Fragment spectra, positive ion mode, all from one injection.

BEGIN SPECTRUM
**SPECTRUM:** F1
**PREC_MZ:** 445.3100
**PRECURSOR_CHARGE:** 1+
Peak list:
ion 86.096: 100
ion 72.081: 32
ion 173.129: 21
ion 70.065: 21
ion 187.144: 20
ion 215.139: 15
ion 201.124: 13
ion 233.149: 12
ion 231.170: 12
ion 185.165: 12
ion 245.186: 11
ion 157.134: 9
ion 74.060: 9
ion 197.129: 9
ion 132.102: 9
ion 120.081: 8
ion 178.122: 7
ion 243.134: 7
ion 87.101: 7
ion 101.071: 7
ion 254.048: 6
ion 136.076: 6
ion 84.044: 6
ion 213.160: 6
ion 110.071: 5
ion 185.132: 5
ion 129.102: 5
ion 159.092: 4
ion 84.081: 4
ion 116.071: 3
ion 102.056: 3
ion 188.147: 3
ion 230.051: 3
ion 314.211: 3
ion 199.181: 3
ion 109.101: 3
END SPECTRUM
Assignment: Fragments with one fitting formula: 120.081 C8H10N+, 101.071 C4H9N2O+, 86.096 C5H12N+, 84.044 C4H6NO+, 74.060 C3H8NO+, 72.081 C4H10N+, 70.065 C4H8N+. tR 2.6 min.

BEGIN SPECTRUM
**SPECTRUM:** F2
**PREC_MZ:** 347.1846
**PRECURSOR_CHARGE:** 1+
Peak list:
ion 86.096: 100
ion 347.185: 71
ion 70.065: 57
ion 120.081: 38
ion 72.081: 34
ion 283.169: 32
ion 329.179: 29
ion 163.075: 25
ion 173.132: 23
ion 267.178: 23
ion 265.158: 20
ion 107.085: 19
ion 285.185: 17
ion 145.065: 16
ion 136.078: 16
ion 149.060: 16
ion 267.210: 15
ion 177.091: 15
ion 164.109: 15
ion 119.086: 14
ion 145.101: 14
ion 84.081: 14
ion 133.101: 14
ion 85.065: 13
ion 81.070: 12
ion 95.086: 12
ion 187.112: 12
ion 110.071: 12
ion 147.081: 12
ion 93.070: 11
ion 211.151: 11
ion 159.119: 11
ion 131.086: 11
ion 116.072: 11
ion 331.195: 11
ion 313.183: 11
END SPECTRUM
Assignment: Neutral losses: CH2O2 + H2O to 283.169. Fragments with one fitting formula: 145.101 C11H13+, 133.101 C10H13+, 131.086 C10H11+, 120.081 C8H10N+, 119.086 C9H11+, 107.085 C8H11+, 95.086 C7H11+, 93.070 C7H9+, 86.096 C5H12N+, 84.081 C5H10N+, 81.070 C6H9+, 72.081 C4H10N+, 70.065 C4H8N+. tR 2.5 min.

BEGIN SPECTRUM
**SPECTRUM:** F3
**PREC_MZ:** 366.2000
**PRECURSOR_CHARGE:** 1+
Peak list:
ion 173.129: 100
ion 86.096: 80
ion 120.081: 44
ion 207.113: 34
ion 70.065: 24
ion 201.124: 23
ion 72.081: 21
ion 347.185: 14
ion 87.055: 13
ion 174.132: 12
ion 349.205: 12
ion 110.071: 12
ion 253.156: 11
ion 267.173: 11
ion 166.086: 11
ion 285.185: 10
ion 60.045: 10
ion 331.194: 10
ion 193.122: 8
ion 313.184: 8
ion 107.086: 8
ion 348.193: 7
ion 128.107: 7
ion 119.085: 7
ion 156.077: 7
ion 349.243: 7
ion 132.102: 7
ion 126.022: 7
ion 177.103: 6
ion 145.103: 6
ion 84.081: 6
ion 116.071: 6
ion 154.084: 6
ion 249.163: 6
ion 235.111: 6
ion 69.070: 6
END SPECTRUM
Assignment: Likely formula C18H27N3O5 ([M+H]+, ion C18H28N3O5+). A better scan would help confirm this. (p = 0.73). tR 2.5 min.
Peaks:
60.045: C2H6NO+
69.070: C5H9+
70.065: C4H8N+
72.081: C4H10N+
84.081: C5H10N+
86.096: C5H12N+
87.055: C3H7N2O+
107.086: C8H11+
110.071: C5H8N3+
116.071: C5H10NO2+
119.085: C9H11+
120.081: C8H10N+
128.107: C7H14NO+
132.102: C6H14NO2+
156.077: C6H10N3O2+
166.086: C9H12NO2+
173.129: C8H17N2O2+
177.103: C10H13N2O+
193.122: C12H17O2+
201.124: C9H17N2O3+
207.113: C11H15N2O2+
235.111: C17H15O+
253.156: C13H21N2O3+
267.173: C17H21N3+•
285.185: C17H23N3O+•
347.185: C18H25N3O4+•
348.193: C18H26N3O4+ (H2O lost)
Chance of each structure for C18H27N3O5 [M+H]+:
Ser-Ile-Phe, CCC(C)C(NC(=O)C(N)CO)C(=O)NC(Cc1ccccc1)C(=O)O, p=0.17
Ser-Leu-Phe, CC(C)CC(NC(=O)C(N)CO)C(=O)NC(Cc1ccccc1)C(=O)O, p=0.09
other, p=0.74

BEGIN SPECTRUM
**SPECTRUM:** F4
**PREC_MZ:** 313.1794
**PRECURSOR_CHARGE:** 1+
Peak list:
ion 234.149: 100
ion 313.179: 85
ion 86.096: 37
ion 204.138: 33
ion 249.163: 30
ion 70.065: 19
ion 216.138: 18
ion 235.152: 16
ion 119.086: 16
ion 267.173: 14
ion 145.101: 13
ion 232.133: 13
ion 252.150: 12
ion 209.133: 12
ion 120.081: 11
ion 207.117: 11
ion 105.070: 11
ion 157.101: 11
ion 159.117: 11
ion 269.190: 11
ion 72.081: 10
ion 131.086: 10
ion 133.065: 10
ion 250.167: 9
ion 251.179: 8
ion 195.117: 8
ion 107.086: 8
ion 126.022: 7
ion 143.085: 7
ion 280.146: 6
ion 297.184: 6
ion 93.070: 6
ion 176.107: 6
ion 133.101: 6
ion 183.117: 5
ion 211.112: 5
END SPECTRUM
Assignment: Neutral losses: CO2 to 269.190, CH2O2 to 267.173, CH2O2 + H2O to 249.163. Fragments with one fitting formula: 159.117 C12H15+, 157.101 C12H13+, 145.101 C11H13+, 143.085 C11H11+, 133.101 C10H13+, 131.086 C10H11+, 120.081 C8H10N+, 119.086 C9H11+, 107.086 C8H11+, 105.070 C8H9+, 93.070 C7H9+, 86.096 C5H12N+, 72.081 C4H10N+, 70.065 C4H8N+. tR 2.6 min.

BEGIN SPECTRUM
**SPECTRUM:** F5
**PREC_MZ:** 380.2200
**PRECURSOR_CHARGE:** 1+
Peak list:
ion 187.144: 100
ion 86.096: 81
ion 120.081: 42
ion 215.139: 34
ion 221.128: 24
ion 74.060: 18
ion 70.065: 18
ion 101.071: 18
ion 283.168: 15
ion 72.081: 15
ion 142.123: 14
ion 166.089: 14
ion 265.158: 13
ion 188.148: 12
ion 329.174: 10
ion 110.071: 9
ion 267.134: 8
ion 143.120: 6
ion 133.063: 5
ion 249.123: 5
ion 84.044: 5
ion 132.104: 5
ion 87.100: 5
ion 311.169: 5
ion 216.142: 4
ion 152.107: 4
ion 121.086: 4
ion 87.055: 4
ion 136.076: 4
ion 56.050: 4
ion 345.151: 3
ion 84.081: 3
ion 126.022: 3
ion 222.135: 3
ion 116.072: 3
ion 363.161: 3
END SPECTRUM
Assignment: Tentatively Thr-Ile-Phe, CCC(C)C(NC(=O)C(N)C(C)O)C(=O)NC(Cc1ccccc1)C(=O)O or a related isomer (C19H29N3O5, [M+H]+). (p = 0.52). tR 2.5 min.
Peaks:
70.065: C4H8N+
72.081: C4H10N+
74.060: C3H8NO+
84.044: C4H6NO+
86.096: C5H12N+
87.055: C3H7N2O+
101.071: C4H9N2O+
110.071: C5H8N3+
120.081: C8H10N+
136.076: C8H10NO+
142.123: C8H16NO+
152.107: C9H14NO+
187.144: C9H19N2O2+
215.139: C10H19N2O3+
221.128: C12H17N2O2+
249.123: C13H17N2O3+
265.158: C17H19N3+•
267.134: C13H19N2O4+
283.168: C17H21N3O+•
329.174: C18H23N3O3+•
Chance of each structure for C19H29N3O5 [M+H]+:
Thr-Ile-Phe, CCC(C)C(NC(=O)C(N)C(C)O)C(=O)NC(Cc1ccccc1)C(=O)O, p=0.44
Thr-Leu-Phe, CC(C)CC(NC(=O)C(N)C(C)O)C(=O)NC(Cc1ccccc1)C(=O)O, p=0.07
other, p=0.49

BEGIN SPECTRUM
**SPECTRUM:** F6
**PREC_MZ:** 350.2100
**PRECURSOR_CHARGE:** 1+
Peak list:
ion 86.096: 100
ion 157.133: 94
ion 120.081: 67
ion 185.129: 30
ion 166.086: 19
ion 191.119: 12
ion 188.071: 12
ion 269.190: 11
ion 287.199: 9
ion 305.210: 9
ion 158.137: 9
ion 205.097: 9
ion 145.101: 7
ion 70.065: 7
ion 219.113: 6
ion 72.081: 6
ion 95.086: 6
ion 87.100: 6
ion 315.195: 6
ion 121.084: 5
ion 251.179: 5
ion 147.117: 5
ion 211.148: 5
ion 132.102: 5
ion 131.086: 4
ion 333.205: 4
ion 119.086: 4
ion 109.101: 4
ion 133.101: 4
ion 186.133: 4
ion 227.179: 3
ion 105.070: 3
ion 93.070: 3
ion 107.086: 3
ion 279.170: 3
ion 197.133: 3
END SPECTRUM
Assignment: Likely formula C18H27N3O4 ([M+H]+, ion C18H28N3O4+). (p = 0.97). tR 2.6 min.
Peaks:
70.065: C4H8N+
72.081: C4H10N+
86.096: C5H12N+
95.086: C7H11+
119.086: C9H11+
120.081: C8H10N+
131.086: C10H11+
132.102: C6H14NO2+
145.101: C11H13+
147.117: C11H15+
157.133: C8H17N2O+
166.086: C9H12NO2+
185.129: C9H17N2O2+
188.071: C11H10NO2+
191.119: C11H15N2O+
205.097: C11H13N2O2+
211.148: C16H19+
219.113: C12H15N2O2+
269.190: C17H23N3+•
Chance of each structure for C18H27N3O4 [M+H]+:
Ala-Ile-Phe, CCC(C)C(NC(=O)C(C)N)C(=O)NC(Cc1ccccc1)C(=O)O, p=0.08
Leu-Ala-Phe, CC(C)CC(N)C(=O)NC(C)C(=O)NC(Cc1ccccc1)C(=O)O, p=0.05
other, p=0.87

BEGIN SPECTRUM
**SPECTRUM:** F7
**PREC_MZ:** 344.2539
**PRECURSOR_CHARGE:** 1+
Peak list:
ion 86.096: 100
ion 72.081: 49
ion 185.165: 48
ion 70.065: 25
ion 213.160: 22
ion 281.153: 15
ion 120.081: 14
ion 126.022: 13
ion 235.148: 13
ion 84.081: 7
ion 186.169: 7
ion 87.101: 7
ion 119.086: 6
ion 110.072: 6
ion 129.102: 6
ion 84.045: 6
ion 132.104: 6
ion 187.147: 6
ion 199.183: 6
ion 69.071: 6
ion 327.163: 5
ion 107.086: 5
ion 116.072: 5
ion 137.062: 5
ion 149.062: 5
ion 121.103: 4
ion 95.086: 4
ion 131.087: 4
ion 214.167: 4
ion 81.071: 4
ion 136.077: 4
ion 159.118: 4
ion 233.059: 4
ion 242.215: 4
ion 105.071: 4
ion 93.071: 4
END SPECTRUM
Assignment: Tentatively Val-Leu-Ile, CCC(C)C(NC(=O)C(CC(C)C)NC(=O)C(N)C(C)C)C(=O)O or a related isomer (C17H33N3O4, [M+H]+). (p = 0.51). tR 2.6 min.
Peaks:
69.071: C5H9+
70.065: C4H8N+
72.081: C4H10N+
84.045: C4H6NO+
84.081: C5H10N+
86.096: C5H12N+
95.086: C7H11+
107.086: C8H11+
110.072: C5H8N3+
119.086: C9H11+
120.081: C8H10N+
129.102: C6H13N2O+
185.165: C10H21N2O+
187.147: C14H19+
213.160: C11H21N2O2+
Chance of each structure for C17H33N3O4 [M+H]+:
Val-Ile-Ile, CCC(C)C(NC(=O)C(NC(=O)C(N)C(C)C)C(C)CC)C(=O)O, p=0.06
Val-Ile-Leu, CCC(C)C(NC(=O)C(N)C(C)C)C(=O)NC(CC(C)C)C(=O)O, p=0.04
Val-Leu-Ile, CCC(C)C(NC(=O)C(CC(C)C)NC(=O)C(N)C(C)C)C(=O)O, p=0.03
other, p=0.87

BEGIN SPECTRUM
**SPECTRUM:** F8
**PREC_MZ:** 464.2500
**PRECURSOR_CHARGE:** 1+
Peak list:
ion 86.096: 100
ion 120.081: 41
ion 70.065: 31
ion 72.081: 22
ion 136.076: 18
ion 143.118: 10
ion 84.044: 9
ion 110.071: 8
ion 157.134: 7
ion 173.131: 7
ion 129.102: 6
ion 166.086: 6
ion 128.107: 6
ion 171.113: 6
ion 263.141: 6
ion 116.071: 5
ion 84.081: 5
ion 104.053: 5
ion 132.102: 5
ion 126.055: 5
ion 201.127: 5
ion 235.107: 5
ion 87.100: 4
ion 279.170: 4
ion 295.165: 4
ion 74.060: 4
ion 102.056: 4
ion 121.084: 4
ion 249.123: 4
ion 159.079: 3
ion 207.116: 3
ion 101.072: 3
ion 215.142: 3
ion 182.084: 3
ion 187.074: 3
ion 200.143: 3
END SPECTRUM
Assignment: Ion formula probably C25H35N3NaO4+. This ion alone may not settle the call. (p = 0.72). tR 2.5 min.
Peaks:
70.065: C4H8N+
72.081: C4H10N+
84.044: C4H6NO+
84.081: C5H10N+
86.096: C5H12N+
110.071: C5H8N3+
116.071: C5H10NO2+
120.081: C8H10N+
126.055: C6H8NO2+
128.107: C7H14NO+
129.102: C6H13N2O+
132.102: C6H14NO2+
136.076: C8H10NO+
143.118: C7H15N2O+
157.134: C8H17N2O+
166.086: C9H12NO2+
171.113: C8H15N2O2+
201.127: C14H17O+

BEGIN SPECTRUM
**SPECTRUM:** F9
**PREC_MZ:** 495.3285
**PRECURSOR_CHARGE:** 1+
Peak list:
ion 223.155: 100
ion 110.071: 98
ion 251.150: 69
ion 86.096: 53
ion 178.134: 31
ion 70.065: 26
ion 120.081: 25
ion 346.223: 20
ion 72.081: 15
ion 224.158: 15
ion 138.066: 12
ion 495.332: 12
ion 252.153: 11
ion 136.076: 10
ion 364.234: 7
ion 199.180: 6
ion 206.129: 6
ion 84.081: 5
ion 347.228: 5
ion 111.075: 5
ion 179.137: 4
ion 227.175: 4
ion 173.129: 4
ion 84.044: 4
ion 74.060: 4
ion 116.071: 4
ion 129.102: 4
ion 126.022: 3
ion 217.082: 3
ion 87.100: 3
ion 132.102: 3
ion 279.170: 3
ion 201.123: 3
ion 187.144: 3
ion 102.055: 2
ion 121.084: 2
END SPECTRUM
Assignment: Likely formula C24H42N6O5 ([M+H]+, ion C24H43N6O5+). (p = 0.86). tR 2.5 min.
Peaks:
70.065: C4H8N+
72.081: C4H10N+
84.044: C4H6NO+
84.081: C5H10N+
86.096: C5H12N+
110.071: C5H8N3+
120.081: C8H10N+
136.076: C8H10NO+
138.066: C6H8N3O+
173.129: C8H17N2O2+
178.134: C10H16N3+
199.180: C11H23N2O+
206.129: C11H16N3O+
227.175: C12H23N2O2+
251.150: C12H19N4O2+
346.223: C18H28N5O2+
364.234: C18H30N5O3+
495.332: C24H43N6O5+ precursor

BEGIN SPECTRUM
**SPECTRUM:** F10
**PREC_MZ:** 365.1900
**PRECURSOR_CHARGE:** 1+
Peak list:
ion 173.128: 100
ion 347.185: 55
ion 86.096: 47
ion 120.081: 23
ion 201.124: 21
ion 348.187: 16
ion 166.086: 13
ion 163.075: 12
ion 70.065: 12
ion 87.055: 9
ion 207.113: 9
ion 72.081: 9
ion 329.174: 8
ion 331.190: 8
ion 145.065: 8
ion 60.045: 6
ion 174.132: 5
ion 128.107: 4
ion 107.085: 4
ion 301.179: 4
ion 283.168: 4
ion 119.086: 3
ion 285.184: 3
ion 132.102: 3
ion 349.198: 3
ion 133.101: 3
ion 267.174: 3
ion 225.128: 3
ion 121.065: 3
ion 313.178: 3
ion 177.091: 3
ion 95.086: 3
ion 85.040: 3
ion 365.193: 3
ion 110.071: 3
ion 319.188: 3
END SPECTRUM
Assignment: Ion formula probably C15H29N2O8+. This spectrum alone may not be enough to confirm it. (p = 0.58). tR 2.6 min.
Peaks:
60.045: C2H6NO+
70.065: C4H8N+
72.081: C4H10N+
86.096: C5H12N+
87.055: C3H7N2O+
120.081: C8H10N+
128.107: C7H14NO+
145.065: C10H9O+
163.075: C10H11O2+
166.086: C9H12NO2+
173.128: C8H17N2O2+
201.124: C9H17N2O3+
365.193: C15H29N2O8+ precursor

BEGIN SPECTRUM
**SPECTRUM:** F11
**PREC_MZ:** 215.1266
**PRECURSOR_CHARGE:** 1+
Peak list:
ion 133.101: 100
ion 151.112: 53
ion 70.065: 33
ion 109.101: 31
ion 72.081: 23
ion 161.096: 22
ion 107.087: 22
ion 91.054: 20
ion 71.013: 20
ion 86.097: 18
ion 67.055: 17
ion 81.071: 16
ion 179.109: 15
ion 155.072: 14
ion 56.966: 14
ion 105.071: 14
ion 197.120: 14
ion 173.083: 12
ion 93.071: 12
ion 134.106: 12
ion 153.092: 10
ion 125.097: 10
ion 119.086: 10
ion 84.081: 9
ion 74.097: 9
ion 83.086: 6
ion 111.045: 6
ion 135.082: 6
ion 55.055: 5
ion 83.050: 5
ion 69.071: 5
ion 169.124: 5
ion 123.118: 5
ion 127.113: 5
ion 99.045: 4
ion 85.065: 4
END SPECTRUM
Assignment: Neutral losses: 3 H2O to 161.096, CH2O2 + H2O to 151.112. Fragments with one fitting formula: 109.101 C8H13+, 86.097 C5H12N+, 84.081 C5H10N+, 83.086 C6H11+, 83.050 C5H7O+, 74.097 C4H12N+, 72.081 C4H10N+, 71.013 C3H3O2+, 70.065 C4H8N+, 67.055 C5H7+. tR 2.5 min.

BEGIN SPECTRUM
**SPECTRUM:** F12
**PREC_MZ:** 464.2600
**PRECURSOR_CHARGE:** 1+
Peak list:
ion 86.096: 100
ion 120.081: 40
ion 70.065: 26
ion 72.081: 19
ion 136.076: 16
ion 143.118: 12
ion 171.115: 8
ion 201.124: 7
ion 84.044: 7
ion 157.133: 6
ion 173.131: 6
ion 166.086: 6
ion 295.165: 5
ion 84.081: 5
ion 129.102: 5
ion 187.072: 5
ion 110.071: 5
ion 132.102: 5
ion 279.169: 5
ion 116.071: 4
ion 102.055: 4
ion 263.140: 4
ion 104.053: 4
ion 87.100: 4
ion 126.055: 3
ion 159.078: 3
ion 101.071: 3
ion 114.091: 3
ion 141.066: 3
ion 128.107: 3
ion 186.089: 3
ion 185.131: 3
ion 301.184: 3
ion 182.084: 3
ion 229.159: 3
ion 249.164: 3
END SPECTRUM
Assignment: Fragments with one fitting formula: 120.081 C8H10N+, 86.096 C5H12N+, 84.081 C5H10N+, 84.044 C4H6NO+, 72.081 C4H10N+, 70.065 C4H8N+. tR 2.5 min.

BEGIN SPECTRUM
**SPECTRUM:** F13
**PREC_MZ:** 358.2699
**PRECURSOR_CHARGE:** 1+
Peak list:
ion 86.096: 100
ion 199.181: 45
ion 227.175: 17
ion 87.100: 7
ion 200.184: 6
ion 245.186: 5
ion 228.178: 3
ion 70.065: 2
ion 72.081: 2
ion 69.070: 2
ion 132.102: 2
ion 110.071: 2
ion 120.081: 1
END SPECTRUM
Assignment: Likely formula C18H35N3O4 ([M+H]+, ion C18H36N3O4+). (p = 0.99). tR 2.6 min.
Peaks:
86.096: C5H12N+
199.181: C11H23N2O+
227.175: C12H23N2O2+
245.186: C12H25N2O3+
Chance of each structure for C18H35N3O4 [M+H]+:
Leu-leu-leu, CC(C)CC(N)C(=O)NC(CC(C)C)C(=O)NC(CC(C)C)C(=O)O, p=0.15
Ile-Ile-Ile, CCC(C)C(N)C(=O)NC(C(=O)NC(C(=O)O)C(C)CC)C(C)CC, p=0.04
other, p=0.81

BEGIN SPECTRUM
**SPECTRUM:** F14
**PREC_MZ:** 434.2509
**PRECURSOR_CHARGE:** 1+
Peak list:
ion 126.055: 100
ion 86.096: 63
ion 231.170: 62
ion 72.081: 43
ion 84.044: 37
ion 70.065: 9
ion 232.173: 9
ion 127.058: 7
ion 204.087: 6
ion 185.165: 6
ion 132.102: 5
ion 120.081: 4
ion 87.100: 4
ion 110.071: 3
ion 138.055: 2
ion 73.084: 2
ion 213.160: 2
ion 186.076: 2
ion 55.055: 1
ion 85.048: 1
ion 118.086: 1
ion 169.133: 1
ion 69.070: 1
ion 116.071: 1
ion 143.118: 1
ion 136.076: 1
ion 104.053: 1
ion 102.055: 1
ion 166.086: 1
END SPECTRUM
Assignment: Likely formula C19H35N3O8 ([M+H]+, ion C19H36N3O8+). (p = 0.88). tR 2.6 min.
Peaks:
70.065: C4H8N+
72.081: C4H10N+
84.044: C4H6NO+
86.096: C5H12N+
126.055: C6H8NO2+
132.102: C6H14NO2+
185.165: C10H21N2O+
204.087: C8H14NO5+
231.170: C11H23N2O3+

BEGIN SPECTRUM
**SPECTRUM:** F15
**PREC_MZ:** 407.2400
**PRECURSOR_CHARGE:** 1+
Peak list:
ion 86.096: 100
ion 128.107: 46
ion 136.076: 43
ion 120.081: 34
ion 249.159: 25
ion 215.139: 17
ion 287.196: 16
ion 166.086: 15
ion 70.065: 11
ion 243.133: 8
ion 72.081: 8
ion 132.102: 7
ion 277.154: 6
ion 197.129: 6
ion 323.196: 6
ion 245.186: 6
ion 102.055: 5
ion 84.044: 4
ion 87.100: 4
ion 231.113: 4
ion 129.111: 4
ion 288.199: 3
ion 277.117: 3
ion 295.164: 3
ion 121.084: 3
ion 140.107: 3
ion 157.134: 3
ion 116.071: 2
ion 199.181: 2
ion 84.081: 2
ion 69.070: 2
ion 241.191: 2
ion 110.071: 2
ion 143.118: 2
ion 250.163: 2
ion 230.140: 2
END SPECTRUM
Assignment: Fragments with one fitting formula: 120.081 C8H10N+, 86.096 C5H12N+, 72.081 C4H10N+, 70.065 C4H8N+. tR 2.6 min.

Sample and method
Species: Mus musculus
Mass spectrometer: Q Exactive
Sample metadata: medium: high-fat diet; method: RPLC positive mode Q Exactive; health: obstructive sleep apnea model; material: feces; time: age 14 weeks; genotype: Ldlr knockout; treatment: intermittent hypoxia and hypercapnia
Data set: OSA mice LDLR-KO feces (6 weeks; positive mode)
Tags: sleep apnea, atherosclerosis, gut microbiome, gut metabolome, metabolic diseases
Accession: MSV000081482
